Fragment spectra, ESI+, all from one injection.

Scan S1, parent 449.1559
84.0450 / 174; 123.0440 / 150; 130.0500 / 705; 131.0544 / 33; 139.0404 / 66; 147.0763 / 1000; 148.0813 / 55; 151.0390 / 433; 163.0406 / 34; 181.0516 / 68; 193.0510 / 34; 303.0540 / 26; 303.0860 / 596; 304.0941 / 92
Fragments: 303.0860 C16H15O6+, 147.0763 C5H11N2O3+, 130.0500 C5H8NO3+. C21H25N2O9+; most likely C21H24N2O9 as [M+H]+. No structure assigned. It comes off at 77 s.
Candidates for C21H24N2O9 [M+H]+, with the chance of each: 15% NC(=O)CCC(NCc1c(O)cc(O)c2c1OC(c1ccc(O)c(O)c1)C(O)C2)C(=O)O (in silico) | 85% none of these

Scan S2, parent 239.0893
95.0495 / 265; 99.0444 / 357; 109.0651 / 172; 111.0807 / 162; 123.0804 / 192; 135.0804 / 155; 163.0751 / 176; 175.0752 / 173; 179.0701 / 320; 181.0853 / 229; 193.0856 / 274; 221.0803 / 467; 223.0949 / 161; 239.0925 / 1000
Assigned ions: 221.0803 C12H13O4+, 99.0444 C5H7O2+. Ion formula probably C12H15O5+. It comes off at 87 s.

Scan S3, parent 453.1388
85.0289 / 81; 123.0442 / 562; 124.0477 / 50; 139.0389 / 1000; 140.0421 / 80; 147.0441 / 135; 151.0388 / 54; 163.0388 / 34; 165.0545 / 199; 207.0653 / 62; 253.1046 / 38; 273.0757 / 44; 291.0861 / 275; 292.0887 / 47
Mass differences fit C6H10O5 to 291.0861. Assigned ions: 291.0861 C15H15O6+, 139.0389 C7H7O3+, 123.0442 C7H7O2+. Tentatively Catechin 7-O-glucopyranoside, OCC1OC(Oc2cc(O)c3c(c2)OC(c2ccc(O)c(O)c2)C(O)C3)C(O)C(O)C1O or a related isomer (C21H24O11, [M+H]+). Likely class: Flavonoids. It comes off at 89 s.
Candidates for C21H24O11 [M+H]+, with the chance of each: 50% Catechin 7-O-glucopyranoside, OCC1OC(Oc2cc(O)c3c(c2)OC(c2ccc(O)c(O)c2)C(O)C3)C(O)C(O)C1O | 17% Catechin-5-O-glucoside, OCC1OC(Oc2cc(O)cc3c2CC(O)C(c2ccc(O)c(O)c2)O3)C(O)C(O)C1O | 7% Catechin 4'-O-glucopyranoside, OCC1OC(Oc2ccc(C3Oc4cc(O)cc(O)c4CC3O)cc2O)C(O)C(O)C1O | 5% Catechin 3'-glucoside, OCC1OC(Oc2cc(C3Oc4cc(O)cc(O)c4CC3O)ccc2O)C(O)C(O)C1O | 21% none of these

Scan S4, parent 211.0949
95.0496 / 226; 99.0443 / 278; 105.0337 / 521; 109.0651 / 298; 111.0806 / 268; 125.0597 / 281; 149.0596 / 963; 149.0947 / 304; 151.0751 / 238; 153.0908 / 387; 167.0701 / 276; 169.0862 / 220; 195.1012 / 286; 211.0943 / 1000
Mass differences fit C2H4O2 to 151.0751. Small ions: 169.0862 C9H13O3+, 125.0597 C7H9O2+, 111.0806 C7H11O+, 109.0651 C7H9O+, 99.0443 C5H7O2+. It comes off at 76 s.

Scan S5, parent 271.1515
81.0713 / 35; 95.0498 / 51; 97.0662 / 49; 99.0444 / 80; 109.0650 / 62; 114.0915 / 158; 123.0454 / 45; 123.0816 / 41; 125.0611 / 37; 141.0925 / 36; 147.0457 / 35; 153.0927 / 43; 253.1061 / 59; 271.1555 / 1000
Reads as inorganic or metal-containing ion. This scan alone may not settle the call. It comes off at 75 s.

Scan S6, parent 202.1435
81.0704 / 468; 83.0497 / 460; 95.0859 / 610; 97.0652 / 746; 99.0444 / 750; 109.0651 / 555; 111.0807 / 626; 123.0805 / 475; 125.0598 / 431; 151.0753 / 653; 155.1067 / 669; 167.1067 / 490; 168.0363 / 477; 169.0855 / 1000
Mass differences fit H2O + NH3 to 167.1067, C3H9NO2 to 111.0807. Ion formula probably C10H20NO3+. It comes off at 79 s.

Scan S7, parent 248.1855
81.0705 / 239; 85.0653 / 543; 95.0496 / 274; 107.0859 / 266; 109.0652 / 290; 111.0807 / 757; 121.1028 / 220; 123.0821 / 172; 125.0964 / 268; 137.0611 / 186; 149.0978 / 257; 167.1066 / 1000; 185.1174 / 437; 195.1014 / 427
Main product ions: 167.1066 C10H15O2+, 111.0807 C7H11O+, 85.0653 C5H9O+. C12H26NO4+; most likely C12H22O4 as [M+NH4]+. No structure assigned. It comes off at 78 s.

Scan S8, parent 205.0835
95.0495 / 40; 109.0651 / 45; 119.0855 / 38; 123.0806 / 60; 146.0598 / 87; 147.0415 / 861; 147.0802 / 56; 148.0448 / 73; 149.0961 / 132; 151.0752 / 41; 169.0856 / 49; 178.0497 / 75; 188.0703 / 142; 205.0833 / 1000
Assigned ions: 147.0802 C10H11O+, 147.0415 C7H8NaO2+. Ion formula probably C10H14NaO3+. It comes off at 77 s.

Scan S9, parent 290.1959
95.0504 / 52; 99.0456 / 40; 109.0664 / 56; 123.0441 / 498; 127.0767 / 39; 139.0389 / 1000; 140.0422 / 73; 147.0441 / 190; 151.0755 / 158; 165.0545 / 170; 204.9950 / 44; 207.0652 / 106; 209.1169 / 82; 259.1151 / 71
No annotation. It comes off at 77 s.

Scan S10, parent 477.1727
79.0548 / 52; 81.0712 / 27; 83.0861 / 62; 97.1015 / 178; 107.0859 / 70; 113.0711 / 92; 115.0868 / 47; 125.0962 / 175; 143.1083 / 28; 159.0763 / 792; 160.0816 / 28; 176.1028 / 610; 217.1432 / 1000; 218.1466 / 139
Small ions: 159.0763 C6H11N2O3+, 113.0711 C5H9N2O+, 107.0859 C8H11+, 97.1015 C7H13+, 83.0861 C6H11+, 79.0548 C6H7+. It comes off at 86 s.

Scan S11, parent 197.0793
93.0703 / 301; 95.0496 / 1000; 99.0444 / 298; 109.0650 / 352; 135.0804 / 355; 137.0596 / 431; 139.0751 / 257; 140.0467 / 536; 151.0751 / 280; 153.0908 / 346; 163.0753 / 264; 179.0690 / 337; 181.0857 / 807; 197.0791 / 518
Mass differences fit H2O to 179.0690, CH2O2 to 151.0751. Small ions: 109.0650 C7H9O+, 99.0444 C5H7O2+, 95.0496 C6H7O+. It comes off at 76 s.

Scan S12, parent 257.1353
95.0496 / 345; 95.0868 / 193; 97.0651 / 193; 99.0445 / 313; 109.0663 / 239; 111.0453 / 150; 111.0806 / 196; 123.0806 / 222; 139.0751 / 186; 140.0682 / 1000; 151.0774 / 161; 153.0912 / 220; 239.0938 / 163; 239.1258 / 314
Mass differences fit H2O to 239.1258. It comes off at 79 s.

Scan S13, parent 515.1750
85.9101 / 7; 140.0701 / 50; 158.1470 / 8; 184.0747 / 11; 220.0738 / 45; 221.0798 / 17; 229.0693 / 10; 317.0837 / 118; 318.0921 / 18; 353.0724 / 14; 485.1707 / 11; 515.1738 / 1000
Ion formula probably C21H32NaO13+. This scan alone may not settle the call. It comes off at 85 s.

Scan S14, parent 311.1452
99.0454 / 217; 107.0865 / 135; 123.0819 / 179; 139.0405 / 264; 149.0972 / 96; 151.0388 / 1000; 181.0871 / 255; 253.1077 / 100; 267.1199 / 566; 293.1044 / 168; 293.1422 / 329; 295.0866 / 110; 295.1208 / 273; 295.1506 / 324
No confident match or formula. It comes off at 85 s.

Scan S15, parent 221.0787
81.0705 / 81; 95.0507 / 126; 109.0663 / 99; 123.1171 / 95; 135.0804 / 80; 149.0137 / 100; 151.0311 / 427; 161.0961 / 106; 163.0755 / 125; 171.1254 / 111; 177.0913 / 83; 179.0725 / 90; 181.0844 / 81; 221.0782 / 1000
Ion formula probably C10H14NaO4+. This scan alone may not settle the call. It comes off at 81 s.

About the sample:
Source given for the study: drinking fountain
Acquired on: Q Exactive
Preparation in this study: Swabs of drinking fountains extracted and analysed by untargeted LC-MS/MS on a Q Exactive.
Setting: public drinking fountain
Material: drinking fountain swab
Data set: Wide MS Course Human Habitat Group 5
Keywords: Metabolomics, Meta-metabolimcs
MassIVE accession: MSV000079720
